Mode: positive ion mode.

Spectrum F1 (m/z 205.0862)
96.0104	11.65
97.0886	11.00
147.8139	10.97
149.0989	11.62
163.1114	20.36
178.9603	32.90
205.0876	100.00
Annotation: Likely inorganic or metal-containing ion. A better scan would help confirm this. Estimated probability 0.78. Retention 4.9 min.

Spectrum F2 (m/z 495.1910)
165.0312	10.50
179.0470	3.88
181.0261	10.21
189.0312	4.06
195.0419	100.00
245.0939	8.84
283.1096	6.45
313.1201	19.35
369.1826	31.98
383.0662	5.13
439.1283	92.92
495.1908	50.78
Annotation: Neutral losses: C4H8 to 439.1283. Ranked ion formulas (unconfirmed): C21H37O9P2+, score 0.84. Top candidate: [M+H]+ of C21H36O9P2. If C21H37O9P2+: peaks explained: 439.1283 C17H29O9P2+, 383.0662 C13H21O9P2+, 369.1826 C19H30O5P+, 313.1201 C15H22O5P+, 283.1096 C14H20O4P+, 245.0939 C11H18O4P+, 195.0419 C6H12O5P+, 189.0312 C7H10O4P+, 181.0261 C5H10O5P+, 165.0312 C5H10O4P+. Retention 4.9 min.

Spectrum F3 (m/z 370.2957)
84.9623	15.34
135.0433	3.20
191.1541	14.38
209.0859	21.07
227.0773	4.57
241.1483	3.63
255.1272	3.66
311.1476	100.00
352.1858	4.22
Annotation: Tentative composition C21H40NO4+. A better scan would help confirm this. Much of the strong signal is not assigned to this ion. Retention 5.1 min.

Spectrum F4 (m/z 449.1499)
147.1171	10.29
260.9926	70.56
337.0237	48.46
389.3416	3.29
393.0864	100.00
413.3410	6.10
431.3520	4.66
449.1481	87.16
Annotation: Neutral losses: C4H8 to 393.0864. Fragments with one fitting formula: 147.1171 C11H15+. Retention 5.1 min.

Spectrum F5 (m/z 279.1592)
95.0852	3.09
109.1017	3.79
149.0236	100.00 [C8H5O3+ (loss of C8H18O)]
260.8649	4.09
261.2219	4.46
Annotation: Tentatively Dibutyl phthalate, CCCCOC(=O)c1ccccc1C(=O)OCCCC or a related isomer (C16H22O4, [M+H]+). Likely class: Benzene and substituted derivatives. Estimated probability 0.51. Retention 5.2 min.
Possible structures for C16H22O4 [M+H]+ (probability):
- 0.51 Dibutyl phthalate, CCCCOC(=O)c1ccccc1C(=O)OCCCC
- 0.07 Diisobutyl phthalate, CC(C)COC(=O)c1ccccc1C(=O)OCC(C)C
- 0.05 MEHP, CCCCC(CC)COC(=O)c1ccccc1C(=O)O
- 0.37 none of these

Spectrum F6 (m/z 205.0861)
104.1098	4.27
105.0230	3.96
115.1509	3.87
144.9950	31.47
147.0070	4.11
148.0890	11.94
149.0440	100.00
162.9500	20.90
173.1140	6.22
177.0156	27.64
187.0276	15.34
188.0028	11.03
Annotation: Tentative composition C12H13O3+. A better scan would help confirm this. Much of the strong signal is not assigned to this ion. Retention 5.3 min.

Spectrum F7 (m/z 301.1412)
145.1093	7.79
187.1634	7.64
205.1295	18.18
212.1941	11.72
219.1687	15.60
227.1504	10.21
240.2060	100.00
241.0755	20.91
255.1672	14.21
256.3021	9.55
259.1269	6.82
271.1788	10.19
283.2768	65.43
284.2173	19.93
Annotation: Composition C16H22NaO4+; not identified further. This ion alone may not settle the call. Much of the strong signal is not assigned to this ion. Retention 5.4 min.

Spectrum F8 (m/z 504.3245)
319.1100	4.39 [C17H20O4P+ (loss of C12H27N)]
343.1289	5.19
371.1642	4.39
375.1723	100.00 [C21H28O4P+ (loss of C8H19N)]
431.2351	68.46 [C25H36O4P+ (loss of C4H11N)]
487.2974	17.11 [C29H44O4P+ (loss of NH3)]
Annotation: Tentative composition C29H47NO4P+. Estimated probability 0.59. Retention 5.5 min.
Possible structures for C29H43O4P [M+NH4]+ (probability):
- 0.47 CC(C)(C)c1cc2c(c(C(C)(C)C)c1)OP(=O)(O)Oc1c(cc(C(C)(C)C)cc1C(C)(C)C)C2
- 0.53 none of these

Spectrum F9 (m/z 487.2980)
319.1095	16.80 [C17H20O4P+ (loss of C12H24)]
371.1637	3.11
375.1720	100.00 [C21H28O4P+ (loss of C8H16)]
431.2350	16.33 [C25H36O4P+ (loss of C4H8)]
Annotation: [M+H]+ of C29H43O4P; best candidate, uncertain: CC(C)(C)c1cc2c(c(C(C)(C)C)c1)OP(=O)(O)Oc1c(cc(C(C)(C)C)cc1C(C)(C)C)C2. Likely class: Organic phosphoric acids and derivatives. Estimated probability 0.52. Retention 5.6 min.
Possible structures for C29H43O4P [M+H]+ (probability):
- 0.52 CC(C)(C)c1cc2c(c(C(C)(C)C)c1)OP(=O)(O)Oc1c(cc(C(C)(C)C)cc1C(C)(C)C)C2
- 0.48 none of these

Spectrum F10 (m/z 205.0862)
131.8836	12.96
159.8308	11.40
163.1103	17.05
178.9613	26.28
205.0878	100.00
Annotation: Tentative composition C12H13O3+. A better scan would help confirm this. Retention 5.7 min.

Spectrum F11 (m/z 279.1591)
149.0235	100.00 [C8H5O3+ (loss of C8H18O)]
Annotation: Tentatively Dibutyl phthalate, CCCCOC(=O)c1ccccc1C(=O)OCCCC or a related isomer (C16H22O4, [M+H]+). Likely class: Benzene and substituted derivatives. Estimated probability 0.51. Retention 5.9 min.
Possible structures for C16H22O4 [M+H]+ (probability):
- 0.51 Dibutyl phthalate, CCCCOC(=O)c1ccccc1C(=O)OCCCC
- 0.07 Diisobutyl phthalate, CC(C)COC(=O)c1ccccc1C(=O)OCC(C)C
- 0.05 MEHP, CCCCC(CC)COC(=O)c1ccccc1C(=O)O
- 0.37 none of these

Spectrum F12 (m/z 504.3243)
319.1102	6.36 [C17H20O4P+ (loss of C12H27N)]
375.1721	100.00 [C21H28O4P+ (loss of C8H19N)]
431.2350	69.73 [C25H36O4P+ (loss of C4H11N)]
487.2972	20.58 [C29H44O4P+ (loss of NH3)]
Annotation: Tentative composition C29H47NO4P+. Estimated probability 0.59. Retention 5.9 min.
Possible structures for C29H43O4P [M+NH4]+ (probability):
- 0.47 CC(C)(C)c1cc2c(c(C(C)(C)C)c1)OP(=O)(O)Oc1c(cc(C(C)(C)C)cc1C(C)(C)C)C2
- 0.53 none of these

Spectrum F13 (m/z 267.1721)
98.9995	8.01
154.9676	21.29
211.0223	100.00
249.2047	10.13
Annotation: Tentative composition C12H28O4P+. A better scan would help confirm this. Much of the strong signal is not assigned to this ion. Retention 6.1 min.

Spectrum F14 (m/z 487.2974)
319.1095	18.52 [C17H20O4P+ (loss of C12H24)]
375.1720	100.00 [C21H28O4P+ (loss of C8H16)]
431.2351	15.10 [C25H36O4P+ (loss of C4H8)]
Annotation: [M+H]+ of C29H43O4P; best candidate, uncertain: CC(C)(C)c1cc2c(c(C(C)(C)C)c1)OP(=O)(O)Oc1c(cc(C(C)(C)C)cc1C(C)(C)C)C2. Likely class: Organic phosphoric acids and derivatives. Estimated probability 0.54. Retention 6.2 min.
Possible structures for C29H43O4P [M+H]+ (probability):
- 0.54 CC(C)(C)c1cc2c(c(C(C)(C)C)c1)OP(=O)(O)Oc1c(cc(C(C)(C)C)cc1C(C)(C)C)C2
- 0.04 CC(C)(C)c1ccc2c(C(C)(C)C)c1Cc1c(C(C)(C)C)ccc(c1C(C)(C)C)OP(=O)(O)O2
- 0.04 COP1(=O)Oc2c(cc(C(C)(C)C)cc2C(C)(C)C)-c2cc(C(C)(C)C)cc(C(C)(C)C)c2O1
- 0.04 CC(C)(C)c1cc2c(c(C(C)(C)C)c1)Cc1c(cc(C(C)(C)C)cc1C(C)(C)C)OP(=O)(O)O2
- 0.34 none of these

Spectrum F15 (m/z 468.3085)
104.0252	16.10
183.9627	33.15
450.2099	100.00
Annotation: Composition C22H47NO7P+; not identified further. A better scan would help confirm this. Much of the strong signal is not assigned to this ion. Retention 6.2 min.

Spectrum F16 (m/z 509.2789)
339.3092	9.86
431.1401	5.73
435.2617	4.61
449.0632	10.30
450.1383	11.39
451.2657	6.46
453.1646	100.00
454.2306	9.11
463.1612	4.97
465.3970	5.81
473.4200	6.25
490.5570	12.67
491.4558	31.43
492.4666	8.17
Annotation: Tentative composition C29H43NaO4P+. This ion alone may not settle the call. Retention 6.3 min.

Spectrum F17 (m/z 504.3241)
95.0855	11.36 [C7H11+]
133.0859	11.46
149.1331	7.38 [C11H17+]
343.1339	12.60
368.1980	10.65 [C19H31NO4P+ (loss of C10H16)]
375.1718	100.00 [C21H28O4P+ (loss of C8H19N)]
431.2354	67.56 [C25H36O4P+ (loss of C4H11N)]
445.2385	7.52
467.3893	13.61
468.3942	11.15
485.4016	8.37
486.4029	11.48
487.2954	15.85 [C29H44O4P+ (loss of NH3)]
504.3257	7.53 [C29H47NO4P+ precursor]
Annotation: [M+NH4]+ of C29H43O4P; best candidate, uncertain: CC(C)(C)c1cc2c(c(C(C)(C)C)c1)OP(=O)(O)Oc1c(cc(C(C)(C)C)cc1C(C)(C)C)C2. Estimated probability 0.57. Retention 6.4 min.
Possible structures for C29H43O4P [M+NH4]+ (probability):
- 0.57 CC(C)(C)c1cc2c(c(C(C)(C)C)c1)OP(=O)(O)Oc1c(cc(C(C)(C)C)cc1C(C)(C)C)C2
- 0.43 none of these

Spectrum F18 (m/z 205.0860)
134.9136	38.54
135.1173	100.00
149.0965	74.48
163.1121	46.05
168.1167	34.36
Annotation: Tentative composition C12H13O3+. A better scan would help confirm this. Retention 6.5 min.

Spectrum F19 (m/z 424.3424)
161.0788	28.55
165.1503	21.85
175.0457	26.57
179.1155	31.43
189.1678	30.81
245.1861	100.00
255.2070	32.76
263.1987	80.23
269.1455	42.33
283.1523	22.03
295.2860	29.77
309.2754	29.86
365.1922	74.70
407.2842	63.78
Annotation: Tentative composition C25H46NO4+. Much of the strong signal is not assigned to this ion. Retention 6.7 min.

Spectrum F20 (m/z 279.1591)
95.0853	4.58 [C7H11+ (loss of C9H12O4)]
104.1066	5.50
149.0235	100.00 [C8H5O3+ (loss of C8H18O)]
184.0737	8.64
240.0997	8.77
Annotation: Tentatively Dibutyl phthalate, CCCCOC(=O)c1ccccc1C(=O)OCCCC or a related isomer (C16H22O4, [M+H]+). Likely class: Benzene and substituted derivatives. Estimated probability 0.50. Retention 6.8 min.
Possible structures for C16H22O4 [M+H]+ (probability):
- 0.50 Dibutyl phthalate, CCCCOC(=O)c1ccccc1C(=O)OCCCC
- 0.07 Diisobutyl phthalate, CC(C)COC(=O)c1ccccc1C(=O)OCC(C)C
- 0.05 MEHP, CCCCC(CC)COC(=O)c1ccccc1C(=O)O
- 0.38 none of these

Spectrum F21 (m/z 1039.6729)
104.1071	53.96 [C5H14NO+]
125.0001	3.22
184.0737	100.00 [C5H15NO4P+]
185.0773	3.91
258.1106	3.23
502.3304	16.52
503.3340	3.96
520.3409	79.05
521.3439	19.41
Annotation: Tentative composition C52H101N2O14P2+. Likely class: Glycerophospholipids. Estimated probability 0.84. Retention 6.9 min.

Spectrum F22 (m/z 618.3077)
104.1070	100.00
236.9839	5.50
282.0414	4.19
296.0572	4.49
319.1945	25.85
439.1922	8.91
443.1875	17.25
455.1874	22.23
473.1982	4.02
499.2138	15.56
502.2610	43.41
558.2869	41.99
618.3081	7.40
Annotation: Neutral losses: C2H4O2 to 558.2869. Fragments with one fitting formula: 104.1070 C5H14NO+. Possible markers: 104.1070 (choline). Retention 6.9 min.

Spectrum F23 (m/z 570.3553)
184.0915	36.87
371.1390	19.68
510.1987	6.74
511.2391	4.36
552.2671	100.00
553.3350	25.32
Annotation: Composition C30H53NO7P+; not identified further. A better scan would help confirm this. Much of the strong signal is not assigned to this ion. Retention 7.0 min.

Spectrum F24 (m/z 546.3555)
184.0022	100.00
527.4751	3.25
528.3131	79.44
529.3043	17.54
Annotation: Composition C28H53NO7P+; not identified further. A better scan would help confirm this. Retention 7.0 min.

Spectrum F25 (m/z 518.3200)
146.9821	60.69 [C2H5NaO4P+]
313.2743	38.04 [C19H37O3+]
459.2489	100.00 [C21H41NaO7P+ (loss of C3H9N)]
518.3224	34.86 [C24H50NNaO7P+ precursor]
Annotation: A weak lead: LPC 16:0, C24H50NO7P, [M+Na]+. Estimated probability 0.64. Retention 7.2 min.

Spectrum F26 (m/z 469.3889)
95.0854	10.08 [C7H11+]
97.1011	10.72 [C7H13+]
109.1014	11.77 [C8H13+]
111.1169	8.37 [C8H15+]
133.1016	8.13 [C10H13+]
149.1328	8.81 [C11H17+]
153.1279	7.90 [C10H17O+]
163.0152	9.55
246.1592	23.00
263.2371	9.12 [C18H31O+]
291.2321	31.93
397.3471	17.33 [C28H45O+ (loss of H8O4)]
415.3574	100.00 [C28H47O2+ (loss of 3 H2O)]
433.3682	24.22 [C28H49O3+ (loss of 2 H2O)]
Annotation: Likely formula C28H52O5 ([M+H]+, ion C28H53O5+). Estimated probability 0.70. Retention 7.2 min.

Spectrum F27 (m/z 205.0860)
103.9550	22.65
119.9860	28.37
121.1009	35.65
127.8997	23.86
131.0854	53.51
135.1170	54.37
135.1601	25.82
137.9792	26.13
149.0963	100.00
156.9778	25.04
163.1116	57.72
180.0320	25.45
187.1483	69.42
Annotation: Tentative composition C12H13O3+. Retention 7.2 min.

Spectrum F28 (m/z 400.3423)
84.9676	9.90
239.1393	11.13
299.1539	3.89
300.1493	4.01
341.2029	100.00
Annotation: Composition C23H46NO4+; not identified further. A better scan would help confirm this. Much of the strong signal is not assigned to this ion. Retention 7.3 min.

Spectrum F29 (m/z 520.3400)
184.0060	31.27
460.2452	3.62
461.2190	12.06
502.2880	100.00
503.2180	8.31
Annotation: Composition C26H51NO7P+; not identified further. A better scan would help confirm this. Much of the strong signal is not assigned to this ion. Retention 7.3 min.

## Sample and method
Sample origin: Homo sapiens
Mass spectrometer: LTQ Velos ETD
Preparation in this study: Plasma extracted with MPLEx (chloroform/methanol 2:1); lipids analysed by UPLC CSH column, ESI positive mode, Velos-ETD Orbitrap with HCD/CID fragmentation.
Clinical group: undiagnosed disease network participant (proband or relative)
Material: blood plasma
Method: LC-MS/MS lipidomics, positive mode
Dataset: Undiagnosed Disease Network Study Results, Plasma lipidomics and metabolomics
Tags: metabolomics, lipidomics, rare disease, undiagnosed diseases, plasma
